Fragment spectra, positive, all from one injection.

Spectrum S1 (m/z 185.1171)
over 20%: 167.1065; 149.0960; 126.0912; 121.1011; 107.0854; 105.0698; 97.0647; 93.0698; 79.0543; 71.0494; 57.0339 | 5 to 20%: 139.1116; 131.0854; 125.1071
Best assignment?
Likely formula C10H16O3 ([M+H]+, ion C10H17O3+). Observed at 2.5 min.
Peak assignments: 57.0339 = C3H5O+; 71.0494 = C4H7O+; 79.0543 = C6H7+; 93.0698 = C7H9+ loss of C3H8O3; 97.0647 = C6H9O+ loss of C4H8O2; 105.0698 = C8H9+ loss of C2H8O3; 107.0854 = C8H11+ loss of C2H6O3; 121.1011 = C9H13+ loss of CH2O2 + H2O; 131.0854 = C10H11+ loss of 3 H2O; 139.1116 = C9H15O+ loss of CH2O2; 149.0960 = C10H13O+ loss of 2 H2O; 167.1065 = C10H15O2+ loss of H2O

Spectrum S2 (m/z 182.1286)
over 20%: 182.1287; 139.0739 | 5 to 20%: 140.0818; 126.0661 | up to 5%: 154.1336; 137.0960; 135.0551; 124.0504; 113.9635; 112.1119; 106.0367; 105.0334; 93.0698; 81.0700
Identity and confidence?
Likely formula C9H15N3O ([M+H]+, ion C9H16N3O+). Observed at 2.5 min.
Peak assignments: 112.1119 = C7H14N+ loss of C2H2N2O; 124.0504 = C5H6N3O+ loss of C4H10; 126.0661 = C5H8N3O+ loss of C4H8; 139.0739 = C6H9N3O+•; 140.0818 = C6H10N3O+ loss of C3H6; 154.1336 = C8H16N3+ loss of CO; 182.1287 = C9H16N3O+ precursor

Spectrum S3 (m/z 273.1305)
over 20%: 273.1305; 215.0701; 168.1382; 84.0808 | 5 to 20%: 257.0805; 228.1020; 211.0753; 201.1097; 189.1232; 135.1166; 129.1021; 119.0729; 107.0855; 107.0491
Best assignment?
Small ions: 168.1382 C10H18NO+, 135.1166 C10H15+, 129.1021 C6H13N2O+, 107.0855 C8H11+, 107.0491 C7H7O+, 84.0808 C5H10N+. Observed at 2.6 min.

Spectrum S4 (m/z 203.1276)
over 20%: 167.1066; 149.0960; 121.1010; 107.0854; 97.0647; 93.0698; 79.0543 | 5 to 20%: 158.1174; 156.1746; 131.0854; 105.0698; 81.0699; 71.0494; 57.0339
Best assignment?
Neutral losses: 2 H2O to 167.1066, 3 H2O to 149.0960. Small ions: 158.1174 C8H16NO2+, 97.0647 C6H9O+, 81.0699 C6H9+, 71.0494 C4H7O+, 57.0339 C3H5O+. Observed at 2.5 min.

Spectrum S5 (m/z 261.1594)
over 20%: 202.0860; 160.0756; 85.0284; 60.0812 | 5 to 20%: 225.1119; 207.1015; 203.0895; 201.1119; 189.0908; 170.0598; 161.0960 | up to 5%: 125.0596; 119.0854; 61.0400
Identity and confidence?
[M]+ of C15H21N2O2, probably COC(=O)C(Cc1c[nH]c2ccccc12)[N+](C)(C)C. Observed at 2.5 min.
Peak assignments: 60.0812 = C3H10N+ protonated trimethylamine; 85.0284 = C4H5O2+; 119.0854 = C9H11+; 125.0596 = C7H9O2+; 160.0756 = C10H10NO+; 161.0960 = C11H13O+; 189.0908 = C12H13O2+ loss of C3H8N2; 202.0860 = C12H12NO2+ (piece *C(Cc1c[nH]c2ccccc12)C(=O)OC)
Candidates for C15H21N2O2 [M]+, with the chance of each: COC(=O)C(Cc1c[nH]c2ccccc12)[N+](C)(C)C (0.72); not listed (0.28)

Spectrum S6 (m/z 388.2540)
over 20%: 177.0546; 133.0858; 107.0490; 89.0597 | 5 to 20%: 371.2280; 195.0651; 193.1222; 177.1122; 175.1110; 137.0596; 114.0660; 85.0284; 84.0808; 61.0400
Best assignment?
[M+NH4]+ of C16H34O9, probably Octaethylene glycol, OCCOCCOCCOCCOCCOCCOCCOCCO. Observed at 2.5 min.
Peak assignments: 85.0284 = C4H5O2+; 89.0597 = C4H9O2+ (piece *CCOCCO); 107.0490 = C7H7O+; 133.0858 = C6H13O3+ (piece *CCOCCOCCO); 137.0596 = C8H9O2+; 175.1110 = C12H15O+; 177.0546 = C10H9O3+; 177.1122 = C8H17O4+ (piece *CCOCCOCCOCCO); 193.1222 = C12H17O2+; 195.0651 = C10H11O4+; 371.2280 = C16H35O9+ loss of NH3
Candidates for C16H34O9 [M+NH4]+, with the chance of each: Octaethylene glycol, OCCOCCOCCOCCOCCOCCOCCOCCO (0.83); not listed (0.17)

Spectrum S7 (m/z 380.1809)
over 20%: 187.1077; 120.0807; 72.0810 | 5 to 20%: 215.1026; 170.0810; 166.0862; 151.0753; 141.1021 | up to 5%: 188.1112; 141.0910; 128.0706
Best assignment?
Tentatively Asp-Val-Phe, CC(C)C(NC(=O)C(N)CC(=O)O)C(=O)NC(Cc1ccccc1)C(=O)O or a related isomer (C18H25N3O6, [M+H]+). Observed at 2.6 min.
Peak assignments: 72.0810 = C4H10N+; 120.0807 = C8H10N+; 141.1021 = C7H13N2O+; 151.0753 = C9H11O2+; 166.0862 = C9H12NO2+; 170.0810 = C8H12NO3+; 187.1077 = C8H15N2O3+; 215.1026 = C9H15N2O4+
Candidates for C18H25N3O6 [M+H]+, with the chance of each: Asp-Val-Phe, CC(C)C(NC(=O)C(N)CC(=O)O)C(=O)NC(Cc1ccccc1)C(=O)O (0.29); not listed (0.71)

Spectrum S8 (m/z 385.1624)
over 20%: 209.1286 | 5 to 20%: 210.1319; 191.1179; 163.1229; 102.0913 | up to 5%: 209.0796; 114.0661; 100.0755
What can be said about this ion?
Small ions: 163.1229 C10H15N2+, 102.0913 C5H12NO+. Observed at 2.6 min.

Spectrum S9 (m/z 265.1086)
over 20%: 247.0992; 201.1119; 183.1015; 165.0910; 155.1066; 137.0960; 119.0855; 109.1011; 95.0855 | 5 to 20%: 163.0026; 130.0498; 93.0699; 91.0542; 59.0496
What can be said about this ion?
Neutral losses: H2O to 247.0992. Small ions: 155.1066 C9H15O2+, 137.0960 C9H13O+, 119.0855 C9H11+, 109.1011 C8H13+, 95.0855 C7H11+, 93.0699 C7H9+, 91.0542 C7H7+, 59.0496 C3H7O+. Observed at 2.6 min.

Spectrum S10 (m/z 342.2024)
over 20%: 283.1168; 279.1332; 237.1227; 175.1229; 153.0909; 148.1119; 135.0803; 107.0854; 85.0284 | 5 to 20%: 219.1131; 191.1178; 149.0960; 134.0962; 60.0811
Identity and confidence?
Tentative composition C16H28N3O5+. Another ion of the same compound would help confirm this. Observed at 2.5 min.
Peak assignments: 60.0811 = C3H10N+; 85.0284 = C4H5O2+; 107.0854 = C8H11+; 134.0962 = C9H12N+; 135.0803 = C9H11O+; 148.1119 = C10H14N+; 149.0960 = C10H13O+; 153.0909 = C9H13O2+; 175.1229 = C11H15N2+; 191.1178 = C11H15N2O+; 237.1227 = C12H17N2O3+; 279.1332 = C14H19N2O4+ loss of C2H9NO

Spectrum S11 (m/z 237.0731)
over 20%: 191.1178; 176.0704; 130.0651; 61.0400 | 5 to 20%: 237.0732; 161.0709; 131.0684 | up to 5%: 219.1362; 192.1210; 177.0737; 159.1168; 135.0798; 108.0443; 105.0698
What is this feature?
Tentative composition C10H14NaO5+. Much of the strong signal is not assigned to this ion. Observed at 2.6 min.

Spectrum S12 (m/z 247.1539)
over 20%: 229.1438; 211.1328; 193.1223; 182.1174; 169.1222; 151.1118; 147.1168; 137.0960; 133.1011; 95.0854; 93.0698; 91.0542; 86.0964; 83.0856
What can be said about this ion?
Neutral losses: H2O to 229.1438, 2 H2O to 211.1328, 3 H2O to 193.1223. Small ions: 169.1222 C10H17O2+, 95.0854 C7H11+, 86.0964 C5H12N+, 83.0856 C6H11+. Observed at 2.6 min.

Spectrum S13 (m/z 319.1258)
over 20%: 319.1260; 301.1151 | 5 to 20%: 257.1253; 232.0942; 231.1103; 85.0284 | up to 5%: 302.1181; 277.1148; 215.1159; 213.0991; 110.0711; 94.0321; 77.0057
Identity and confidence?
Likely formula C14H20N2O5 ([M+Na]+, ion C14H20N2NaO5+). Observed at 2.4 min.
Peak assignments: 85.0284 = C4H5O2+; 213.0991 = C11H14N2NaO+; 215.1159 = C11H16N2NaO+; 231.1103 = C11H16N2NaO2+ loss of C3H4O3; 232.0942 = C11H15NNaO3+ loss of C3H5NO2; 257.1253 = C13H18N2NaO2+ loss of CH2O3; 277.1148 = C12H18N2NaO4+ loss of C2H2O; 301.1151 = C14H18N2NaO4+ loss of H2O; 319.1260 = C14H20N2NaO5+ precursor
Candidates for C14H20N2O5 [M+Na]+, with the chance of each: CC(=O)NC(CCCCn1c(C=O)ccc1CO)C(=O)O (in silico) (0.13); CC=CC1CC(C(=O)O)N2C(=O)CC(O)C(NC(C)=O)C12 (0.10); not listed (0.77)

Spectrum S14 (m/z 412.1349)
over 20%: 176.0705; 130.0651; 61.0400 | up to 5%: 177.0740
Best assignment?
Ranked ion formulas (unconfirmed): C17H22N3O9+, score 0.88. Top candidate: [M+H]+ of C17H21N3O9. Under C17H22N3O9+: assigned ions: 176.0705 C10H10NO2+, 130.0651 C9H8N+. Observed at 2.5 min.

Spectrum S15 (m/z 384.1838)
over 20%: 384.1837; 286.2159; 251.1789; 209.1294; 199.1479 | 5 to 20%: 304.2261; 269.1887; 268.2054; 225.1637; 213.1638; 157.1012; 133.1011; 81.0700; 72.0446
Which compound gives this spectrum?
Tentative composition C19H30NO5S+. Observed at 2.5 min.
Peak assignments: 72.0446 = C3H6NO+; 81.0700 = C6H9+; 133.1011 = C10H13+; 157.1012 = C12H13+; 199.1479 = C15H19+; 213.1638 = C16H21+; 225.1637 = C17H21+; 286.2159 = C19H28NO+ loss of H2O4S; 304.2261 = C19H30NO2+ loss of SO3; 384.1837 = C19H30NO5S+ precursor
Candidates for C19H29NO5S [M+H]+, with the chance of each: CC12CCC3C(C(O)C=C4CC(OS(N)(=O)=O)CCC43C)C1CCC2=O (0.26); not listed (0.74)

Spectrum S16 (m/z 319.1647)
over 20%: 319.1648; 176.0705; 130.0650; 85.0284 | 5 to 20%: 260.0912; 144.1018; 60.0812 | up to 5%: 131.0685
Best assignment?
[M+H]+ of C17H22N2O4; best candidate, uncertain: C[N+](C)(C)CC(CC(=O)[O-])OC(=O)Cc1c[nH]c2ccccc12. Likely class: Indoles and derivatives. Observed at 2.6 min.
Peak assignments: 60.0812 = C3H10N+; 85.0284 = C4H5O2+; 130.0650 = C9H8N+; 144.1018 = C7H14NO2+; 176.0705 = C10H10NO2+; 260.0912 = C14H14NO4+ loss of C3H9N; 319.1648 = C17H23N2O4+ precursor
Candidates for C17H22N2O4 [M+H]+, with the chance of each: C[N+](C)(C)CC(CC(=O)[O-])OC(=O)Cc1c[nH]c2ccccc12 (0.63); not listed (0.37)

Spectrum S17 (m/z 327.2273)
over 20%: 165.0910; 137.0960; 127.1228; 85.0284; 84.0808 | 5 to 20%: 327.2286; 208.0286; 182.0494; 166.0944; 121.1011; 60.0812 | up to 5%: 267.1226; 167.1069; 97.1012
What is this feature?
Ranked ion formulas (unconfirmed): C17H31N2O4+, score 0.59. Under C17H31N2O4+: peaks explained: 167.1069 C10H15O2+, 165.0910 C10H13O2+, 137.0960 C9H13O+, 127.1228 C7H15N2+, 121.1011 C9H13+, 97.1012 C7H13+, 85.0284 C4H5O2+, 84.0808 C5H10N+, 60.0812 C3H10N+. Observed at 2.5 min.

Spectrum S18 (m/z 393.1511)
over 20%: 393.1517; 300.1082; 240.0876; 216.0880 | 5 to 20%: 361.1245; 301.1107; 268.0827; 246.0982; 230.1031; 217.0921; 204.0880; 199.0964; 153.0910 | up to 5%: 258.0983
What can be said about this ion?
[M+H]+ of C16H20N6O6; best candidate, uncertain: COC(=O)NC(C(=O)OC)C(O)Cc1c(C)nc2n(C)c3nc[nH]c3c(=O)n12. Likely class: Carboxylic acids and derivatives. Observed at 2.5 min.
Peak assignments: 153.0910 = C9H13O2+; 199.0964 = C10H15O4+; 204.0880 = C9H10N5O+; 216.0880 = C10H10N5O+; 258.0983 = C12H12N5O2+; 268.0827 = C13H10N5O2+; 300.1082 = C14H14N5O3+ loss of C2H7NO3; 361.1245 = C15H17N6O5+ loss of CH4O; 393.1517 = C16H21N6O6+ precursor
Candidates for C16H20N6O6 [M+H]+, with the chance of each: COC(=O)NC(C(=O)OC)C(O)Cc1c(C)nc2n(C)c3nc[nH]c3c(=O)n12 (0.66); COC(=O)NC(CC(O)c1c(C)nc2n(C)c3nc[nH]c3c(=O)n12)C(=O)OC (in silico) (0.03); not listed (0.31)

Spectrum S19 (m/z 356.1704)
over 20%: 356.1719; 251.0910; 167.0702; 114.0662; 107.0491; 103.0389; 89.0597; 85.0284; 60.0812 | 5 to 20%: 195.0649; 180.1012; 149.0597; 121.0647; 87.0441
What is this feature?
Tentative composition C17H26NO7+. Observed at 2.5 min.
Peak assignments: 60.0812 = C3H10N+; 85.0284 = C4H5O2+; 87.0441 = C4H7O2+; 89.0597 = C4H9O2+; 103.0389 = C4H7O3+; 107.0491 = C7H7O+; 121.0647 = C8H9O+; 149.0597 = C9H9O2+; 167.0702 = C9H11O3+; 180.1012 = C10H14NO2+; 195.0649 = C10H11O4+; 251.0910 = C13H15O5+; 356.1719 = C17H26NO7+ precursor

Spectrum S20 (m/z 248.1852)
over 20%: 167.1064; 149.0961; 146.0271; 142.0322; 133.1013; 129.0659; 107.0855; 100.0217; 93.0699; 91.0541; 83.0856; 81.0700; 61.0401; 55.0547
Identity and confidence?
Tentative composition C12H26NO4+. A better scan would help confirm this. Observed at 2.5 min.
Peak assignments: 55.0547 = C4H7+; 81.0700 = C6H9+; 83.0856 = C6H11+; 91.0541 = C7H7+; 93.0699 = C7H9+; 107.0855 = C8H11+; 133.1013 = C10H13+; 149.0961 = C10H13O+ loss of C2H13NO3; 167.1064 = C10H15O2+ loss of C2H11NO2

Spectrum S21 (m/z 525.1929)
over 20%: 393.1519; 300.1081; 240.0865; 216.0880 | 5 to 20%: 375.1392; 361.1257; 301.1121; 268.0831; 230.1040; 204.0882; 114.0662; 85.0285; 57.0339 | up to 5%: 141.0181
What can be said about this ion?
[M+H]+ of C21H28N6O10; best candidate, uncertain: COC(=O)NC(C(=O)OC)C(O)Cc1c(C)nc2n(C)c3c(ncn3C3OC(CO)C(O)C3O)c(=O)n12. Observed at 2.5 min.
Peak assignments: 57.0339 = C3H5O+; 85.0285 = C4H5O2+; 114.0662 = C4H8N3O+; 141.0181 = C6H5O4+; 204.0882 = C9H10N5O+; 216.0880 = C10H10N5O+; 230.1040 = C11H12N5O+; 240.0865 = C11H14NO5+; 268.0831 = C13H10N5O2+; 361.1257 = C15H17N6O5+; 393.1519 = C16H21N6O6+
Candidates for C21H28N6O10 [M+H]+, with the chance of each: COC(=O)NC(C(=O)OC)C(O)Cc1c(C)nc2n(C)c3c(ncn3C3OC(CO)C(O)C3O)c(=O)n12 (0.57); not listed (0.43)

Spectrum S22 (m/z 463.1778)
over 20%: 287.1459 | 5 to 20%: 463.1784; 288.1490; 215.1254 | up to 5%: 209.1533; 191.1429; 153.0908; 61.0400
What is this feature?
Likely formula C18H32O12 ([M+Na]+, ion C18H32NaO12+). Observed at 2.6 min.
Peak assignments: 153.0908 = C9H13O2+; 191.1429 = C13H19O+; 209.1533 = C13H21O2+; 215.1254 = C9H20NaO4+; 287.1459 = C12H24NaO6+; 463.1784 = C18H32NaO12+ precursor

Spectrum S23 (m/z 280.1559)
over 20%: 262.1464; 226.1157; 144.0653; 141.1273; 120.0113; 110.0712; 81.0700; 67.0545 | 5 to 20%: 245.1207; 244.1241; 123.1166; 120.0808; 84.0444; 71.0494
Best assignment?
Neutral losses: H2O to 262.1464. Small ions: 144.0653 C6H10NO3+, 141.1273 C9H17O+, 123.1166 C9H15+, 120.0808 C8H10N+, 110.0712 C5H8N3+, 84.0444 C4H6NO+, 81.0700 C6H9+, 71.0494 C4H7O+, 67.0545 C5H7+. Observed at 2.6 min.

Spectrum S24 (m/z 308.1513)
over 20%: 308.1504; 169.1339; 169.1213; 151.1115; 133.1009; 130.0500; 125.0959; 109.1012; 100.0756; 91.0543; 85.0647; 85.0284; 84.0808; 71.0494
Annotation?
Small ions: 169.1339 C9H17N2O+, 151.1115 C10H15O+, 133.1009 C10H13+, 130.0500 C5H8NO3+, 125.0959 C8H13O+, 109.1012 C8H13+, 100.0756 C5H10NO+, 91.0543 C7H7+, 85.0647 C5H9O+, 85.0284 C4H5O2+, 84.0808 C5H10N+, 71.0494 C4H7O+. Observed at 2.5 min.

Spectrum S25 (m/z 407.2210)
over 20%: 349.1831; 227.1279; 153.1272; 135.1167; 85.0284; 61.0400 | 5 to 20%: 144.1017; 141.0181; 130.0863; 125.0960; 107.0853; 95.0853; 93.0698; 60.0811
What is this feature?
Likely formula C18H34N2O6S ([M+H]+, ion C18H35N2O6S+). A better scan would help confirm this. Observed at 2.4 min.
Peak assignments: 60.0811 = C3H10N+; 85.0284 = C4H5O2+; 93.0698 = C7H9+; 95.0853 = C7H11+; 107.0853 = C8H11+; 125.0960 = C8H13O+; 130.0863 = C6H12NO2+; 135.1167 = C10H15+; 141.0181 = C6H5O4+; 144.1017 = C7H14NO2+; 153.1272 = C10H17O+; 227.1279 = C12H19O4+
Candidates for C18H34N2O6S [M+H]+, with the chance of each: CCCCCC(CC(=O)OC(CC(=O)[O-])C[N+](C)(C)C)SCC(N)C(=O)O (in silico) (0.15); not listed (0.85)

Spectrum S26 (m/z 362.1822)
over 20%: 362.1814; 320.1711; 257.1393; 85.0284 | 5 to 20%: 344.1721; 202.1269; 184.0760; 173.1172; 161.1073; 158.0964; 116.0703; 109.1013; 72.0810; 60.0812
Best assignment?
Neutral losses: H2O to 344.1721, C2H2O to 320.1711. Ranked ion formulas (unconfirmed): C17H24N5O4+, score 0.88. Top candidate: [M+H]+ of C17H23N5O4. Under C17H24N5O4+: assigned ions: 344.1721 C17H22N5O3+, 320.1711 C15H22N5O3+, 257.1393 C14H17N4O+, 184.0760 C12H10NO+, 173.1172 C9H17O3+, 161.1073 C10H13N2+, 158.0964 C11H12N+, 116.0703 C5H10NO2+, 109.1013 C8H13+, 85.0284 C4H5O2+, 72.0810 C4H10N+, 60.0812 C3H10N+. Observed at 2.5 min.

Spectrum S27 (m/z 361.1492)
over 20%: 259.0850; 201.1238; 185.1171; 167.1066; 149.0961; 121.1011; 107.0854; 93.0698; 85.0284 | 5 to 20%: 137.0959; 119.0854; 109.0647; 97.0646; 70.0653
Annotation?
Neutral losses: C6H8O6 to 185.1171. Small ions: 149.0961 C10H13O+, 137.0959 C9H13O+, 121.1011 C9H13+, 119.0854 C9H11+, 109.0647 C7H9O+, 107.0854 C8H11+, 97.0646 C6H9O+, 93.0698 C7H9+, 85.0284 C4H5O2+, 70.0653 C4H8N+. Observed at 2.5 min.

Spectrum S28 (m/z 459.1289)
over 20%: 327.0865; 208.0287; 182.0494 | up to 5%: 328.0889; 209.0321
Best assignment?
[M+H]+ of C16H22N6O8S, probably CSc1nc(NC(=O)NC(C(=O)O)C(C)O)c2ncn(C3OC(CO)C(O)C3O)c2n1. Likely class: Purine nucleosides. Observed at 2.5 min.
Peak assignments: 182.0494 = C6H8N5S+; 208.0287 = C7H6N5OS+; 327.0865 = C11H15N6O4S+ (piece *n1cnc2c(NC(=O)NC(C(=O)O)C(C)O)nc(SC)nc21)
Candidates for C16H22N6O8S [M+H]+, with the chance of each: CSc1nc(NC(=O)NC(C(=O)O)C(C)O)c2ncn(C3OC(CO)C(O)C3O)c2n1 (0.74); not listed (0.26)

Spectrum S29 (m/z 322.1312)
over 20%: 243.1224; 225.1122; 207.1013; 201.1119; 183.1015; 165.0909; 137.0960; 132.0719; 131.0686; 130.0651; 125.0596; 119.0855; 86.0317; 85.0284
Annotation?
Likely formula C13H23NO6S ([M+H]+, ion C13H24NO6S+). Observed at 2.6 min.
Peak assignments: 85.0284 = C4H5O2+; 119.0855 = C9H11+; 125.0596 = C7H9O2+; 130.0651 = C9H8N+; 137.0960 = C9H13O+; 165.0909 = C10H13O2+; 183.1015 = C10H15O3+; 201.1119 = C10H17O4+; 207.1013 = C12H15O3+; 225.1122 = C12H17O4+ loss of CH7NO2S; 243.1224 = C12H19O5+ loss of CH5NOS

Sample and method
Organism: Homo sapiens
Acquired on: Q Exactive
Sample metadata: method: C18 RP-UHPLC, positive mode, Q Exactive; clinical group: type 1 diabetes, overweight; material: urine
Title: IIN - Seed Urine Data
Tags: Urine, Diabetes, Human
